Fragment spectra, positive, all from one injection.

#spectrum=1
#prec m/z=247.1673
124.067[3.9%],
124.087[100.0%] [C6H10N3+ (C6H9N3 lost)],
125.089[8.8%],
145.091[4.2%],
161.097[5.1%],
165.113[12.5%] [C8H13N4+ (C4H6N2 lost)],
175.986[3.9%],
206.992[4.2%],
228.235[5.1%],
247.168[43.1%] [precursor]
Result: Best ion formula, uncertain: C12H19N6+. A better scan would help confirm this. It comes off at 14.6 min.

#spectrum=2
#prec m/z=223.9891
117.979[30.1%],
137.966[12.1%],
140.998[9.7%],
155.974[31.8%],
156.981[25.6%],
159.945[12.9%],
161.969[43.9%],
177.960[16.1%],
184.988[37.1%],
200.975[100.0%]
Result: Reads as inorganic or metal-containing ion. It comes off at 14.6 min.

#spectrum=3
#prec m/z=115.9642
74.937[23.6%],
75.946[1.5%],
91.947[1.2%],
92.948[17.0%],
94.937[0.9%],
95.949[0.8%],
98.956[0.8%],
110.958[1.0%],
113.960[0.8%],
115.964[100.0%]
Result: Reads as inorganic or metal-containing ion. It comes off at 14.7 min.

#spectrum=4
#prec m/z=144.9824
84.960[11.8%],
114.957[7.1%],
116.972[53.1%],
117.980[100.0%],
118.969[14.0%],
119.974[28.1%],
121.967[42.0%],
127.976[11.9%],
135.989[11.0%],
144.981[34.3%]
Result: Reads as inorganic or metal-containing ion. It comes off at 14.7 min.

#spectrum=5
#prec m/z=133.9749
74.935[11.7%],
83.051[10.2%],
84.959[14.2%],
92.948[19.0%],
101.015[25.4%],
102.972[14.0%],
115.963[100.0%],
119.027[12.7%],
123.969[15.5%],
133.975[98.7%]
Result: Reads as inorganic or metal-containing ion. A better scan would help confirm this. It comes off at 14.7 min.

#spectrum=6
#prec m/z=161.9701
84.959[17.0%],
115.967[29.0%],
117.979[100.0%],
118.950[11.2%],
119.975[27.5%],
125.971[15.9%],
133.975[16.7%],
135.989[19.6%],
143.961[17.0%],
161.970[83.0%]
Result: Reads as inorganic or metal-containing ion. A better scan would help confirm this. It comes off at 14.7 min.

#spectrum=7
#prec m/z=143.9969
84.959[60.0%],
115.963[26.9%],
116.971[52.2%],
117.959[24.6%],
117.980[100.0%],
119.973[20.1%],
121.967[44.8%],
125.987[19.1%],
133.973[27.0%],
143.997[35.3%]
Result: Reads as inorganic or metal-containing ion. It comes off at 14.7 min.

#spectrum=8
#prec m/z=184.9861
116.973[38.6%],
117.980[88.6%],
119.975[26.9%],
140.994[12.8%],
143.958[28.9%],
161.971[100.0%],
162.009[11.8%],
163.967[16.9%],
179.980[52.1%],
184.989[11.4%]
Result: Reads as inorganic or metal-containing ion. It comes off at 14.7 min.

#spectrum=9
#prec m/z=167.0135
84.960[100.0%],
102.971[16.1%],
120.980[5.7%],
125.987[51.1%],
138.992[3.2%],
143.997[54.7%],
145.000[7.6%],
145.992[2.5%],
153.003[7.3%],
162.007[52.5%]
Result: Reads as inorganic or metal-containing ion. It comes off at 14.7 min.

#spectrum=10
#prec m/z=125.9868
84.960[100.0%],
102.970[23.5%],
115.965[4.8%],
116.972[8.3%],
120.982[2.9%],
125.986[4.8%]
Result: Reads as calcium adduct ion (CaC3H4NO2+). It comes off at 14.7 min.

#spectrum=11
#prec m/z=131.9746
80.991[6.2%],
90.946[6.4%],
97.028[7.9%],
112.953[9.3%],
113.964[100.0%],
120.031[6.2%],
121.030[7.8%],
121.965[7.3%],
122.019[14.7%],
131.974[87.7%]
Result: Reads as iron adduct ion (FeC2H6NO2+). A better scan would help confirm this. It comes off at 14.8 min.

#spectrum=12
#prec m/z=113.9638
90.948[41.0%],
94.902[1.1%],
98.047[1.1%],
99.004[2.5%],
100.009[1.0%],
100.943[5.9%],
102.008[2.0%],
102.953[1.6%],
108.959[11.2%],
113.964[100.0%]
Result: Reads as inorganic or metal-containing ion. It comes off at 14.8 min.

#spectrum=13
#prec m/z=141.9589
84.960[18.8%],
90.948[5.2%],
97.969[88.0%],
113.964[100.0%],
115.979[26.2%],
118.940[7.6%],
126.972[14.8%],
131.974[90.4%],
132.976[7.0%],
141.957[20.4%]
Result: Reads as inorganic or metal-containing ion. It comes off at 14.8 min.

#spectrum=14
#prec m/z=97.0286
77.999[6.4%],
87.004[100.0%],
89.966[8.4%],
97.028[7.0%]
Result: C5H5O2+; most likely C5H4O2 as [M+H]+. No structure assigned. It comes off at 14.8 min.

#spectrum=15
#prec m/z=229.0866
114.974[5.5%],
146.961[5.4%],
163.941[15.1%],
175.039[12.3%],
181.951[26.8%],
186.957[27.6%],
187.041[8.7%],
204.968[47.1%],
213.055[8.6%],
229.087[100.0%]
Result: C14H13O3+; most likely C14H12O3 as [M+H]+. No structure assigned. Much of the strong signal is not assigned to this ion. It comes off at 14.8 min.

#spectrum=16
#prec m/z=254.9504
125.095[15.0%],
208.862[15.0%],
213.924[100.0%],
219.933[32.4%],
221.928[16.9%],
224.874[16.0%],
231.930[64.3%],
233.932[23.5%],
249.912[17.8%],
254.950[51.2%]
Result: Best ion formula, uncertain: C7H6Cl3N2O2+. A better scan would help confirm this. Much of the strong signal is not assigned to this ion. It comes off at 14.9 min.

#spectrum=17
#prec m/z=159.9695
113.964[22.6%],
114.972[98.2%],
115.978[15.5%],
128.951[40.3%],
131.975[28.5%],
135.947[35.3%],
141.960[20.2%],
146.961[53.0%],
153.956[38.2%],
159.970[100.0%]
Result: Reads as inorganic or metal-containing ion. It comes off at 14.9 min.

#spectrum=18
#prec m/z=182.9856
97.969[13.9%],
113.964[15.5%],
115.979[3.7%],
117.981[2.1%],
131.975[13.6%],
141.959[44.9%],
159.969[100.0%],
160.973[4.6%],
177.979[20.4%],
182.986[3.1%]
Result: Reads as inorganic or metal-containing ion. It comes off at 14.9 min.

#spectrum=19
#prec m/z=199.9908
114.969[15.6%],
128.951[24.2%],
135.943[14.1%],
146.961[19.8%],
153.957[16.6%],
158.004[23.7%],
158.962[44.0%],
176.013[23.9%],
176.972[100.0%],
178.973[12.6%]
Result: Reads as inorganic or metal-containing ion. It comes off at 14.9 min.

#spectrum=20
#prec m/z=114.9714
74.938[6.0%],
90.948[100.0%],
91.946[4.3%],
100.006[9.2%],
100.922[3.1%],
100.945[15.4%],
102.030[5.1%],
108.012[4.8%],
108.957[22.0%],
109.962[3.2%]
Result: Reads as inorganic or metal-containing ion. It comes off at 15.0 min.

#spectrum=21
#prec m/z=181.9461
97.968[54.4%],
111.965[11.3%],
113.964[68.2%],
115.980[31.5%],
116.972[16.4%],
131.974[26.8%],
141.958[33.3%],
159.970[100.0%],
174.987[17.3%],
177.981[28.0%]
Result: Reads as inorganic or metal-containing ion. It comes off at 15.0 min.

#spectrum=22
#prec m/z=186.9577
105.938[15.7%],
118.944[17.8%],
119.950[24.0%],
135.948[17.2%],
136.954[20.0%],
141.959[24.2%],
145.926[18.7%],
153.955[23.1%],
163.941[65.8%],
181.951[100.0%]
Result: Reads as inorganic or metal-containing ion. It comes off at 15.0 min.

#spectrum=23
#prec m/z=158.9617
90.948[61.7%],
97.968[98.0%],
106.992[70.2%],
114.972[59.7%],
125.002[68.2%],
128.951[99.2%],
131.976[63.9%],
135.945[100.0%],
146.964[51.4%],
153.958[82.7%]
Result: Reads as inorganic or metal-containing ion. A better scan would help confirm this. It comes off at 15.0 min.

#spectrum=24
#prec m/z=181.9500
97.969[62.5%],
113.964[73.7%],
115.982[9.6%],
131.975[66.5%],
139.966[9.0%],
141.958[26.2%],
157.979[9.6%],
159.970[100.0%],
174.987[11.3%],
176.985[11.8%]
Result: Reads as inorganic or metal-containing ion. It comes off at 15.0 min.

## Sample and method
Sample origin: Citrus sinensis
Acquired on: maXis 4G
Preparation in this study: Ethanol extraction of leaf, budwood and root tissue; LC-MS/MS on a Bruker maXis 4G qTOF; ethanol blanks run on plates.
Material: Budwood
Genotype: rootstock Swingle
Disease rating: 3
Strain: Hamlin scion
Extract: ethanol
Setting: orchard grove
Project: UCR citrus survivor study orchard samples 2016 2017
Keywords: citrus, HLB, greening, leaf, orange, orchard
